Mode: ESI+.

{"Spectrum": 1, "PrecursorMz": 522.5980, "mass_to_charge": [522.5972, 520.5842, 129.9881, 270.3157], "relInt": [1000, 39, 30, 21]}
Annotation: Composition C36H76N+; not identified further. This scan alone may not settle the call. It comes off at 713 s.

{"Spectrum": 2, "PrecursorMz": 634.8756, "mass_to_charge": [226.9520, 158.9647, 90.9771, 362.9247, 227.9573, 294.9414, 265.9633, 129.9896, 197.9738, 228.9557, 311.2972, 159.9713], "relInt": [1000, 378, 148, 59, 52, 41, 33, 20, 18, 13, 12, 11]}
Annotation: Likely inorganic or metal-containing ion. Estimated probability 0.80. It comes off at 691 s.

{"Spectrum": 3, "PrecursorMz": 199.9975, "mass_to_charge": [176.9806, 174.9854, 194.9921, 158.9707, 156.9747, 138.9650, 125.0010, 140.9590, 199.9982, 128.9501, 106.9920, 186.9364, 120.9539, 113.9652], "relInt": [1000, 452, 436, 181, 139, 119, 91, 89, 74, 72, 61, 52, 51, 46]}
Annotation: Likely inorganic or metal-containing ion. Estimated probability 0.80. It comes off at 743 s.

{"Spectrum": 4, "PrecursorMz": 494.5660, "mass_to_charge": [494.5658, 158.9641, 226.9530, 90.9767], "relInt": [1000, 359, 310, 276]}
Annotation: Likely inorganic or metal-containing ion. This scan alone may not settle the call. Estimated probability 0.73. It comes off at 720 s.

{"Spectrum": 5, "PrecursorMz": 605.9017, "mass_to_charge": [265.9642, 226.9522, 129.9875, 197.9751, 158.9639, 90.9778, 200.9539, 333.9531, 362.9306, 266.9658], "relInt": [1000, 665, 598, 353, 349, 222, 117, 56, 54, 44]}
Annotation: Likely inorganic or metal-containing ion. Estimated probability 0.80. It comes off at 707 s.

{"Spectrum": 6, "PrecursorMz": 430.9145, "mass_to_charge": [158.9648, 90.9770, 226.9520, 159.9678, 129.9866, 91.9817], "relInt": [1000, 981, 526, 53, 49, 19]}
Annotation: Likely salt cluster ion: C6H6O12Na7+. Estimated probability 0.84. It comes off at 706 s.

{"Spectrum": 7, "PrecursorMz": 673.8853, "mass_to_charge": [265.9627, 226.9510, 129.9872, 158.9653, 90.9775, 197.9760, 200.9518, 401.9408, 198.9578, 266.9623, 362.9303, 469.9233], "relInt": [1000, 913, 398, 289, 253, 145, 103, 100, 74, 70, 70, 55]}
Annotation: Likely inorganic or metal-containing ion. Estimated probability 0.80. It comes off at 714 s.

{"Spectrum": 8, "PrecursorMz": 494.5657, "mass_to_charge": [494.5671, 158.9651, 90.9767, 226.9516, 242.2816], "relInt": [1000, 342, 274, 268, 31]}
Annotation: Likely inorganic or metal-containing ion. This scan alone may not settle the call. Estimated probability 0.69. It comes off at 691 s.

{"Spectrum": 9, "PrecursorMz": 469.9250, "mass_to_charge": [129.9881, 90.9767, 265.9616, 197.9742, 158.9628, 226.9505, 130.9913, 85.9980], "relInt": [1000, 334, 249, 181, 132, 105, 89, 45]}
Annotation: Likely inorganic or metal-containing ion. Estimated probability 0.80. It comes off at 703 s.

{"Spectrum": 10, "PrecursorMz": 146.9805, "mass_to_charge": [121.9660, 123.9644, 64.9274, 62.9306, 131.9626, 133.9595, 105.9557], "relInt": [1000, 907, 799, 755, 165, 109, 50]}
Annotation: Likely inorganic or metal-containing ion. Estimated probability 0.80. It comes off at 729 s.

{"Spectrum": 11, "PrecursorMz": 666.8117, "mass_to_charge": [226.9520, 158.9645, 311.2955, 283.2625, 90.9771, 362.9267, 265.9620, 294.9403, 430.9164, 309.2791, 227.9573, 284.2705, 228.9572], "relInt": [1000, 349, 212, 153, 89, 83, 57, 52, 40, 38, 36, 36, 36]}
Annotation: Likely inorganic or metal-containing ion. Estimated probability 0.80. It comes off at 696 s.

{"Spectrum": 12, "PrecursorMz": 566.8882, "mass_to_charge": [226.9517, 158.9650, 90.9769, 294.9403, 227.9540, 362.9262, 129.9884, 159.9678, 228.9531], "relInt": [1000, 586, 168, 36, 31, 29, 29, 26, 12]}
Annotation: Likely inorganic or metal-containing ion. Estimated probability 0.80. It comes off at 689 s.

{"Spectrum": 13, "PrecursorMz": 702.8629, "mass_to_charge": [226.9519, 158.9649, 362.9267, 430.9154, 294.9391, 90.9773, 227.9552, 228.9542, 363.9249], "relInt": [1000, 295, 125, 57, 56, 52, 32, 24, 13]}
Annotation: Likely salt cluster ion: C7H14O21P2Na9+. This scan alone may not settle the call. Estimated probability 0.71. It comes off at 732 s.

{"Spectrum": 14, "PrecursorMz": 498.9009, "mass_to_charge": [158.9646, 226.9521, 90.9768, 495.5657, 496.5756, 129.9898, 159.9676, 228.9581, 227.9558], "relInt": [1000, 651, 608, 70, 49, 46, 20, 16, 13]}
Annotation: Likely salt cluster ion: C7H3O10F6Na6+. Estimated probability 0.96. It comes off at 703 s.

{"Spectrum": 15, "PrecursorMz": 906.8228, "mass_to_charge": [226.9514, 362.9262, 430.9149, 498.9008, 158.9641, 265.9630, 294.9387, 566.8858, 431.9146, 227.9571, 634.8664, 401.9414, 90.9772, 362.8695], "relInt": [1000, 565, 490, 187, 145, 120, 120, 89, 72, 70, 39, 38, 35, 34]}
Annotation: Likely salt cluster ion: C13H13O26Na14+. Estimated probability 0.90. It comes off at 712 s.

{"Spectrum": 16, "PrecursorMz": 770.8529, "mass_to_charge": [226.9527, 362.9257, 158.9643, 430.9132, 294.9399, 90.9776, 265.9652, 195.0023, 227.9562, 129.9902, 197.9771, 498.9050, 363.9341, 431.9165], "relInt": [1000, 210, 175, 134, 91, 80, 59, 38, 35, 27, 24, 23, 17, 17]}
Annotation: Likely salt cluster ion: C11H7O18F6Na10+. This scan alone may not settle the call. Estimated probability 0.84. It comes off at 684 s.

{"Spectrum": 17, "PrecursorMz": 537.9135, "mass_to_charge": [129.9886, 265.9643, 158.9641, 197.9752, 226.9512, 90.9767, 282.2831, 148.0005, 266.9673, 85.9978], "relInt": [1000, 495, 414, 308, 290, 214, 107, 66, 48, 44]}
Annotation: Likely inorganic or metal-containing ion. Estimated probability 0.80. It comes off at 712 s.

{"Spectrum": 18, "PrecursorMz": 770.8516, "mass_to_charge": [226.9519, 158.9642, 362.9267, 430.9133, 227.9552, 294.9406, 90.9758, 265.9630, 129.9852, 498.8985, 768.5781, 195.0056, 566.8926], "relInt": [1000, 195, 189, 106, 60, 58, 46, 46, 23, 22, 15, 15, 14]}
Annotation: Likely salt cluster ion: C11H7O18F6Na10+. This scan alone may not settle the call. Estimated probability 0.88. It comes off at 716 s.

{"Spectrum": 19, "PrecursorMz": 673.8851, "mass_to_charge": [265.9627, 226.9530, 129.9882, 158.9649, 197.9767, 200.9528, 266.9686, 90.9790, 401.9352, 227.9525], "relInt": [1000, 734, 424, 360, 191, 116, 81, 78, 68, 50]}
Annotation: Likely inorganic or metal-containing ion. Estimated probability 0.80. It comes off at 681 s.

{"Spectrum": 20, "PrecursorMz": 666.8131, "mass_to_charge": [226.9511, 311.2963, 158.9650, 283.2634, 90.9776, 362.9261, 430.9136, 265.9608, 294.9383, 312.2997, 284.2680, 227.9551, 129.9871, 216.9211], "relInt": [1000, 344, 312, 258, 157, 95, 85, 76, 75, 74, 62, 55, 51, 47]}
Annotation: Likely inorganic or metal-containing ion. Estimated probability 0.80. It comes off at 719 s.

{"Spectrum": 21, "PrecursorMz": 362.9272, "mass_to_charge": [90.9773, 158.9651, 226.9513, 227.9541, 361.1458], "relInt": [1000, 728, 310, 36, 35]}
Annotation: Likely inorganic or metal-containing ion. Estimated probability 0.80. It comes off at 726 s.

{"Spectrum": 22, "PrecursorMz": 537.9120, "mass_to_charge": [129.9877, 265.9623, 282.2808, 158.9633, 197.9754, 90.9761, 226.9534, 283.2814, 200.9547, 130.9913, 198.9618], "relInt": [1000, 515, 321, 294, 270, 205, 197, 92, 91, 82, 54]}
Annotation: Likely inorganic or metal-containing ion. Estimated probability 0.80. It comes off at 681 s.

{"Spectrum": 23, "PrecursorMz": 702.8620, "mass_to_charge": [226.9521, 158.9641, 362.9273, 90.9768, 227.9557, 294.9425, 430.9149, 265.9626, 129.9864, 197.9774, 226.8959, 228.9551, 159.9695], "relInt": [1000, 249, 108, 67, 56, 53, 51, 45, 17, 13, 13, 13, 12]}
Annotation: Likely salt cluster ion: C7H14O21P2Na9+. This scan alone may not settle the call. Estimated probability 0.73. It comes off at 704 s.

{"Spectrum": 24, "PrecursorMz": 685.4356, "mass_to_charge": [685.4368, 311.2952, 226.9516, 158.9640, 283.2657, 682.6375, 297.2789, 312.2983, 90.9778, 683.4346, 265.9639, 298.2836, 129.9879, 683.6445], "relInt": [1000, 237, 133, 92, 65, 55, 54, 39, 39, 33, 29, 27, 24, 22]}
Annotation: Composition C42H63NaO4P+; not identified further. This ion alone may not settle the call. It comes off at 680 s.

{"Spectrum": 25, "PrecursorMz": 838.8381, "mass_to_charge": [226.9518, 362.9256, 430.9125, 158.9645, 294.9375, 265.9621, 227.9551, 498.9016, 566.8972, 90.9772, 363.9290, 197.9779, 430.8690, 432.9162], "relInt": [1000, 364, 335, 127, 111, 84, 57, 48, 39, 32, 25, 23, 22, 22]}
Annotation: Likely salt cluster ion: C12H8O20F6Na11+. Estimated probability 0.89. It comes off at 694 s.

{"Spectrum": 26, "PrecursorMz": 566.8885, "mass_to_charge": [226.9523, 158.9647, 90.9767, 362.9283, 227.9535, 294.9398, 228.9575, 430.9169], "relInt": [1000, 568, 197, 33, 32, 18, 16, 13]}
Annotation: Likely inorganic or metal-containing ion. Estimated probability 0.80. It comes off at 732 s.

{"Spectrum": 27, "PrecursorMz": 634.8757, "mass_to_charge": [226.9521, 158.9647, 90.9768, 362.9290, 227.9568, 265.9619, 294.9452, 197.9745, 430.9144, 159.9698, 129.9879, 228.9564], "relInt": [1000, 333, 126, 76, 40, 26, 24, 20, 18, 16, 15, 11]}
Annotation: Likely inorganic or metal-containing ion. Estimated probability 0.80. It comes off at 722 s.

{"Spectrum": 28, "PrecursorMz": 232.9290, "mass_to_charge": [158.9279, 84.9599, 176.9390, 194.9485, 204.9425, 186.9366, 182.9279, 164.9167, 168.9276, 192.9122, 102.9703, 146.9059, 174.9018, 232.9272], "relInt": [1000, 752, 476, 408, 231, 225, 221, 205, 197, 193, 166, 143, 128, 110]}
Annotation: Likely inorganic or metal-containing ion. Estimated probability 0.80. It comes off at 738 s.

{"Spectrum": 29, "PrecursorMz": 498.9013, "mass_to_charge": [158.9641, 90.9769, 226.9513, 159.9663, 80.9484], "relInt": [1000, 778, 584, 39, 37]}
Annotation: Likely salt cluster ion: C7H3O10F6Na6+. Estimated probability 0.96. It comes off at 733 s.

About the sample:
Sample origin: Mus musculus
Instrument: impact
Preparation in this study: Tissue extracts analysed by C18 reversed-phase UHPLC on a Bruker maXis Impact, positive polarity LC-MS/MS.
Method: C18 RP-UHPLC positive maXis Impact
Material: uterus
Treatment: GBS colonization
Repository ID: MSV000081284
